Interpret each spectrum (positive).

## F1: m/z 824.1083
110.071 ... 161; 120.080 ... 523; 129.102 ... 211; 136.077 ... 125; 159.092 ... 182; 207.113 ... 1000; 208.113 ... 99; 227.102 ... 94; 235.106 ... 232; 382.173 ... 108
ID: Fragments with one fitting formula: 159.092 C10H11N2+, 120.080 C8H10N+. Commonly read as 159.092 (tryptophan immonium), 120.080 (phenylalanine immonium), though other structures fit. Retention time: 322 s.

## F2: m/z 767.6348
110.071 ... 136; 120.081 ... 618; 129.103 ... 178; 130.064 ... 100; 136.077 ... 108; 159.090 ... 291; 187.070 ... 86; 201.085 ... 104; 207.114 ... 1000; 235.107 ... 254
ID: Fragments with one fitting formula: 130.064 C9H8N+, 129.103 C6H13N2O+, 120.081 C8H10N+, 110.071 C5H8N3+. Commonly read as 120.081 (phenylalanine immonium), though other structures fit. Retention time: 323 s.

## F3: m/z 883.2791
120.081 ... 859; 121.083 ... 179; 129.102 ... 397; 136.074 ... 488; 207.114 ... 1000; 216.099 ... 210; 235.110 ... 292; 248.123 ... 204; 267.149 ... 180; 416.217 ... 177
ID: Fragments with one fitting formula: 120.081 C8H10N+. Commonly read as 120.081 (phenylalanine immonium), though other structures fit. Retention time: 341 s.

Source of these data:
Source: Homo sapiens
MS platform: maXis
Run details: material: plasma
Dataset: S aureus infection biomarkers
Repository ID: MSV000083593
